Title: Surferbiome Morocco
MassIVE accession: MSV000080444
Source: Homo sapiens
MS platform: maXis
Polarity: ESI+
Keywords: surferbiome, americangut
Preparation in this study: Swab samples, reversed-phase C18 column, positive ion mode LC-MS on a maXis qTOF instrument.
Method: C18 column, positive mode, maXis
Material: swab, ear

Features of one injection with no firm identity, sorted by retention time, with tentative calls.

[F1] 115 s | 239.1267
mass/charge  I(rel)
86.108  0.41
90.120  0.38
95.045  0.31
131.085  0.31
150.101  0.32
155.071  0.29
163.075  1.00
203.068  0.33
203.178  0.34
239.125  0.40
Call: Ion formula probably C13H19O4+. This scan alone may not settle the call.

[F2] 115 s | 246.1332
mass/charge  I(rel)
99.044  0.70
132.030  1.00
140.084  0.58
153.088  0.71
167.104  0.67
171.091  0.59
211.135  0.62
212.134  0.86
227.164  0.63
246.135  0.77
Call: Ion formula probably C11H20NO5+. This scan alone may not settle the call. Much of the strong signal is not assigned to this ion.

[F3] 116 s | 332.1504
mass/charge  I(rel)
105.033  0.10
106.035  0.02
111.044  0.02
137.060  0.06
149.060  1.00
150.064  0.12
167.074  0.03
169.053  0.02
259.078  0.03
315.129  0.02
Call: [M+NH4]+ of C18H18O5; probably Diethylene glycol dibenzoate, O=C(OCCOCCOC(=O)c1ccccc1)c1ccccc1 or a near isomer. Likely class: Benzene and substituted derivatives.
Candidates for C18H18O5 [M+NH4]+, with the chance of each: 0.47 Diethylene glycol dibenzoate, O=C(OCCOCCOC(=O)c1ccccc1)c1ccccc1; 0.53 not listed
Fragment ions: 105.033: C7H5O+; 137.060: C8H9O2+; 149.060: C9H9O2+

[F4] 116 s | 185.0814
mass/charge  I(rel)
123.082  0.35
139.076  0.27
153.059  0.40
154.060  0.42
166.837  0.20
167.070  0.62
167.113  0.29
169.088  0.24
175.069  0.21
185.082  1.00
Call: Ion formula probably C9H13O4+. Much of the strong signal is not assigned to this ion.

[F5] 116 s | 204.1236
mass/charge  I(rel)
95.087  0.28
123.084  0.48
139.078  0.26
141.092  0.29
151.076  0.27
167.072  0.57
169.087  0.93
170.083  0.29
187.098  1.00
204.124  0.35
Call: Ion formula probably C9H18NO4+. Much of the strong signal is not assigned to this ion.

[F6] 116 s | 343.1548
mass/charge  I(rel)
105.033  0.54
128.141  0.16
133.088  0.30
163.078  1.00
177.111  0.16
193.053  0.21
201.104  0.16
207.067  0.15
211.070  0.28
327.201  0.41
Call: Composition C20H23O5+; not identified further. This scan alone may not settle the call.

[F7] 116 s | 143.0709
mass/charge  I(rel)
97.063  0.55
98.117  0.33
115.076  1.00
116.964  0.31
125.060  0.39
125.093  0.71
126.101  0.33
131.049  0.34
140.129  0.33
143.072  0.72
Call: Likely formula C7H10O3 ([M+H]+, ion C7H11O3+).

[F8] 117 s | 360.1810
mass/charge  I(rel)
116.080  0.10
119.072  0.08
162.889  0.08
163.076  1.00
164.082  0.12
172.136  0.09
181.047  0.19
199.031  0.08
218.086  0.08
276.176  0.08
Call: Ion formula probably C20H26NO5+. This scan alone may not settle the call.
Fragment ions: 119.072: C5H11O3+; 163.076: C10H11O2+; 172.136: C9H18NO2+
